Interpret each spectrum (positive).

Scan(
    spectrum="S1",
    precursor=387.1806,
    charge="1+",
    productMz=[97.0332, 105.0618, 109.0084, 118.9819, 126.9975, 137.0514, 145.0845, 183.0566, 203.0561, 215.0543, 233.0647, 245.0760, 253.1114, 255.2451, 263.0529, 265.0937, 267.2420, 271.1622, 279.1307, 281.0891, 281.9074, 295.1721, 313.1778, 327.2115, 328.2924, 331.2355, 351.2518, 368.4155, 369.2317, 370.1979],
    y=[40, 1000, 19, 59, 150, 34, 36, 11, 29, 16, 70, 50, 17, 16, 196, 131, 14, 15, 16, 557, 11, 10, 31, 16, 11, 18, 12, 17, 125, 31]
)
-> Best ion formula, uncertain: C22H27O6+. This scan alone may not settle the call. Some main peaks are unassigned, so the spectrum may be mixed. It comes off at 427 s.

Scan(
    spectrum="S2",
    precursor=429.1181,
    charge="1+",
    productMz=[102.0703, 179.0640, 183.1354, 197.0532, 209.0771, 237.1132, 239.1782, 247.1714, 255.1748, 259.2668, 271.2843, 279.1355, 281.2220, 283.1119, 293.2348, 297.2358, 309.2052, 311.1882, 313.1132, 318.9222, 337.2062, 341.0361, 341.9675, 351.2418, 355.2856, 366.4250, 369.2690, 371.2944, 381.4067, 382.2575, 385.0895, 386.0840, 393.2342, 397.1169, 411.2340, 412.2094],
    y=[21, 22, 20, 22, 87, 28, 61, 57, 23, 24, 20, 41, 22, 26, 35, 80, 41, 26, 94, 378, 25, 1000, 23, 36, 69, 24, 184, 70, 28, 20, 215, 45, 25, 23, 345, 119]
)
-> Best ion formula, uncertain: C22H21O9+. This scan alone may not settle the call. Some main peaks are unassigned, so the spectrum may be mixed. It comes off at 437 s.

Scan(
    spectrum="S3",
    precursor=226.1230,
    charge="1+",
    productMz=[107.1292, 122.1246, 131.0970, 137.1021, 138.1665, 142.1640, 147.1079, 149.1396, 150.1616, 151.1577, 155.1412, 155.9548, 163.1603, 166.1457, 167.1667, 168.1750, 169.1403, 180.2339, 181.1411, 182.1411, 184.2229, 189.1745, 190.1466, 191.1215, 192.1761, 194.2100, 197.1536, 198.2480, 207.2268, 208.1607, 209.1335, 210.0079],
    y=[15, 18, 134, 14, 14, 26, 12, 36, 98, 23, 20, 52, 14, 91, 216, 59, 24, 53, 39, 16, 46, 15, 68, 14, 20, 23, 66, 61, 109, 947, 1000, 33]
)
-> The ion is C15H16NO+. This scan alone may not settle the call. Some main peaks are unassigned, so the spectrum may be mixed. It comes off at 400 s.

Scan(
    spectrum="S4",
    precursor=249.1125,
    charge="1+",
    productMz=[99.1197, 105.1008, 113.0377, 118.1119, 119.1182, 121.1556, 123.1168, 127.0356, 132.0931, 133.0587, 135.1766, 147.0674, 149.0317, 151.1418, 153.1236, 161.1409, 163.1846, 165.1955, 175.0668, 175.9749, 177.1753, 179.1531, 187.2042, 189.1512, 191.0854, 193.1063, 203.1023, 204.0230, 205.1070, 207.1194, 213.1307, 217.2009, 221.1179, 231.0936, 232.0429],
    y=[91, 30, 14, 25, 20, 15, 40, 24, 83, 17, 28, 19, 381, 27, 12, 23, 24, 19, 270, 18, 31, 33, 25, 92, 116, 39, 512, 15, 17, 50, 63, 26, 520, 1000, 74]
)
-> Best ion formula, uncertain: C14H17O4+. Some main peaks are unassigned, so the spectrum may be mixed. It comes off at 428 s.

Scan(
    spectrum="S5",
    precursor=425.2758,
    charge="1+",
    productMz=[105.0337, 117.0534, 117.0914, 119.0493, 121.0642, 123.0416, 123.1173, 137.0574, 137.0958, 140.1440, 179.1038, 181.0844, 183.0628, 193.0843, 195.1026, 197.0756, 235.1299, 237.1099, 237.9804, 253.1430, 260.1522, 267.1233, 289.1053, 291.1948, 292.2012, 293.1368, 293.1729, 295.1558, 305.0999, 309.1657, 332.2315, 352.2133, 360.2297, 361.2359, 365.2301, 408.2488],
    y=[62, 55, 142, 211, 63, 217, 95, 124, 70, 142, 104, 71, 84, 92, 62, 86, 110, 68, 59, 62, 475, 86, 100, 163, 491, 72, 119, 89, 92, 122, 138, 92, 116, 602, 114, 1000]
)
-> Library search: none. Tentative formulas, best first: C21H37N4O5+ (score 0.78, explains 83%); C24H38N2NaO3+ (score 0.09, explains 85%). If C21H37N4O5+: fragment formulas: 408.2488 C21H34N3O5+, 360.2297 C20H30N3O3+, 352.2133 C19H30NO5+, 295.1558 C16H23O5+, 292.2012 C16H26N3O2+, 291.1948 C18H27O3+, 267.1233 C14H19O5+, 253.1430 C14H21O4+, 235.1299 C9H19N2O5+, 195.1026 C11H15O3+, 179.1038 C6H15N2O4+, 140.1440 C9H18N+, 137.0958 C9H13O+, 123.1173 C9H15+, 121.0642 C8H9O+, 119.0493 C8H7O+, 117.0914 C6H13O2+, 105.0337 C7H5O+. Mass differences fit NH3 to 408.2488. It comes off at 398 s.

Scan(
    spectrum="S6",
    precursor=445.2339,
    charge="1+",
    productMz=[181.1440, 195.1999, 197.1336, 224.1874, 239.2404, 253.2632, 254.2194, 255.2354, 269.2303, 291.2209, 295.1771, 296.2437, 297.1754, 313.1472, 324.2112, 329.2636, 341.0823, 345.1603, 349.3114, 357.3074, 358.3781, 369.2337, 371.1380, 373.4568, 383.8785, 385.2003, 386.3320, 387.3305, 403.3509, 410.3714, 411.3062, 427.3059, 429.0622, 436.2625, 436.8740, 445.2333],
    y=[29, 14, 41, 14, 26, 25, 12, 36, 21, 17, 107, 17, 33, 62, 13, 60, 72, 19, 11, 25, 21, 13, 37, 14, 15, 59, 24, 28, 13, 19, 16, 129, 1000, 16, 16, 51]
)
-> Reads as siloxane background ion. This scan alone may not settle the call. (p = 0.93). It comes off at 426 s.

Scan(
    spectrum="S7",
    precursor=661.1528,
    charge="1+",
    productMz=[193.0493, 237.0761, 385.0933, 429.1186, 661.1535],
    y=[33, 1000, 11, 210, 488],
    annotation=["", "C12H13O5+", "", "", "C32H30NaO14+ (precursor)"]
)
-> Best ion formula, uncertain: C32H30NaO14+. Class: Benzene and substituted derivatives. (p = 0.65). It comes off at 390 s.
Structure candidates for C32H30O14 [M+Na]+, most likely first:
  O=C(OCCO)c1ccc(C(=O)OCCOC(=O)c2ccc(C(=O)OCCOC(=O)c3ccc(C(=O)OCCO)cc3)cc2)cc1, p=0.13
  none of these, p=0.87

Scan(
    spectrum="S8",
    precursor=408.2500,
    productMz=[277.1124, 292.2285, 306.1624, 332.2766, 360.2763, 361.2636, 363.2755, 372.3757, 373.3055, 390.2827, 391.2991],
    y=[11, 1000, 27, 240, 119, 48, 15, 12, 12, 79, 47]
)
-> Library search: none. Tentative formulas, best first: C19H39NO6P+ (score 0.10, explains 52%). It comes off at 418 s.

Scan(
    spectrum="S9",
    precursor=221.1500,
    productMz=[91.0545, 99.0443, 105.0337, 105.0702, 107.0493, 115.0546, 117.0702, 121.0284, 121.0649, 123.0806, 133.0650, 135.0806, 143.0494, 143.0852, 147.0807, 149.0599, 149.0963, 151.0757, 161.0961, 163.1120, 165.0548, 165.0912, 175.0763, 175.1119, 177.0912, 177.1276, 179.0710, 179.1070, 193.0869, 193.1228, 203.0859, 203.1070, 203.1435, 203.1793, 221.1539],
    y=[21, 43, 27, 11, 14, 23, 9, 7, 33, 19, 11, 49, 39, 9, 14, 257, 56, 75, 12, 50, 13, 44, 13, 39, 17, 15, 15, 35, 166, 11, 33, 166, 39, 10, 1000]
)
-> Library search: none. No confident formula. Fragments with one fitting formula: 99.0443 C5H7O2+. It comes off at 449 s.

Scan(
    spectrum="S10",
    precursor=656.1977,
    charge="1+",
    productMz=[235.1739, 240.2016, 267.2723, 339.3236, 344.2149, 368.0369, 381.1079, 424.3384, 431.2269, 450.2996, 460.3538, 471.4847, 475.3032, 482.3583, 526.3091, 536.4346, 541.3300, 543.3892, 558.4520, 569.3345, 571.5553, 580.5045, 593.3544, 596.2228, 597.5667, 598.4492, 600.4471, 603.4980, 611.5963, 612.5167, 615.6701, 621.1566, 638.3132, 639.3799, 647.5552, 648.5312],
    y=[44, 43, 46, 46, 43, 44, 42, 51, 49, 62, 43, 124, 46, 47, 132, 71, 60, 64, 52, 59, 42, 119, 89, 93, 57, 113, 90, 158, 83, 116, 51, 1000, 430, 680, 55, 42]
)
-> Best ion formula, uncertain: C32H34NO14+. Some main peaks are unassigned, so the spectrum may be mixed. It comes off at 388 s.

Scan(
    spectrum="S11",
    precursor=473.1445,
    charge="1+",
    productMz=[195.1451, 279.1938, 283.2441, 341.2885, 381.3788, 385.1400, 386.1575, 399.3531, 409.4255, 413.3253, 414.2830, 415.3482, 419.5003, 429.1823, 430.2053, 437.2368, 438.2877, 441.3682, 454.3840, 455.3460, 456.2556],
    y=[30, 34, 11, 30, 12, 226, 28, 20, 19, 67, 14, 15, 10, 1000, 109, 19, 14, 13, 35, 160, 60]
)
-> Best ion formula, uncertain: C24H25O10+. This scan alone may not settle the call. Some main peaks are unassigned, so the spectrum may be mixed. It comes off at 443 s.

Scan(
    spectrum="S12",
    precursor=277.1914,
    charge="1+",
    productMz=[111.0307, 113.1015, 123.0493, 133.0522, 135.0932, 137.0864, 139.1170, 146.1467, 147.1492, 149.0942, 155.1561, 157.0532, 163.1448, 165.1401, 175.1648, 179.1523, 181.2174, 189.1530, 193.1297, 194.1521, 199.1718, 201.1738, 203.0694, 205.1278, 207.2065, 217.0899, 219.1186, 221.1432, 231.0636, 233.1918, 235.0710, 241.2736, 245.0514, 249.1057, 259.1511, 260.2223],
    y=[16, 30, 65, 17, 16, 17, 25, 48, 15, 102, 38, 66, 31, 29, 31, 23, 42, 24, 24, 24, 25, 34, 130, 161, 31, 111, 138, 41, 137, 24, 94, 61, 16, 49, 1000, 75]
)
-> Best ion formula, uncertain: C16H25N2O2+. This scan alone may not settle the call. Some main peaks are unassigned, so the spectrum may be mixed. It comes off at 408 s.

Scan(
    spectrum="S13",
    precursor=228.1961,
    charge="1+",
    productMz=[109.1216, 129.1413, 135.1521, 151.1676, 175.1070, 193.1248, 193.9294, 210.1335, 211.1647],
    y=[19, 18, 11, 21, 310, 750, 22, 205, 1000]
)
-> The ion is C13H26NO2+. This scan alone may not settle the call. Some main peaks are unassigned, so the spectrum may be mixed. It comes off at 410 s.

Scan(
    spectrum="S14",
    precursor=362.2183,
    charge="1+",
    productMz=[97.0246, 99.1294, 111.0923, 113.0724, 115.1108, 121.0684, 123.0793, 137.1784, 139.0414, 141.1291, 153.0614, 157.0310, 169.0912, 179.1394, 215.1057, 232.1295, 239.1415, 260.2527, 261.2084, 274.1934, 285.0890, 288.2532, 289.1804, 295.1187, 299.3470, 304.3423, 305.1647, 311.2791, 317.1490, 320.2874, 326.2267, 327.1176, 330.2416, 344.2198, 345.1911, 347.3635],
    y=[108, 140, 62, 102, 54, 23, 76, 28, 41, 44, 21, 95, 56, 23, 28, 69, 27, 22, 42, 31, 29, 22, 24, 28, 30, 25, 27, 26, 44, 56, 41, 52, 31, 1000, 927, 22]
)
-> Best ion formula, uncertain: C17H32NO7+. This scan alone may not settle the call. It comes off at 409 s.

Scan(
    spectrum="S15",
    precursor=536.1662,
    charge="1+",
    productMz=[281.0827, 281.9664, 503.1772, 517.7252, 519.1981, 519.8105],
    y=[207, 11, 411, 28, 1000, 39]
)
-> Reads as siloxane background ion. This scan alone may not settle the call. (p = 0.93). It comes off at 398 s.

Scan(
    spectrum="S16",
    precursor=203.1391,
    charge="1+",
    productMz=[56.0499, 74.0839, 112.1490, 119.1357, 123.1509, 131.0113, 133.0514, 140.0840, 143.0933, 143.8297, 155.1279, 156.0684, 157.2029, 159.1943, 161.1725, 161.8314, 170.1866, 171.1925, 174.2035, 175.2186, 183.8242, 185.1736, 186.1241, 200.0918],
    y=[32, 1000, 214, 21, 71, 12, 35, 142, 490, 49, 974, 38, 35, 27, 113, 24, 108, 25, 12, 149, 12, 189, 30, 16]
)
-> Best ion formula, uncertain: C9H19N2O3+. This scan alone may not settle the call. Some main peaks are unassigned, so the spectrum may be mixed. It comes off at 389 s.

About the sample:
Organism or sample type: Homo sapiens
Instrument: LTQ Orbitrap Velos
Sample: extract: MPLEx chloroform/methanol, lipid phase; material: primary human airway epithelial cells; time: 36 h; treatment: icMERS-CoV infection; method: lipidomics, positive mode, LC-MS/MS, LTQ Orbitrap Velos
Data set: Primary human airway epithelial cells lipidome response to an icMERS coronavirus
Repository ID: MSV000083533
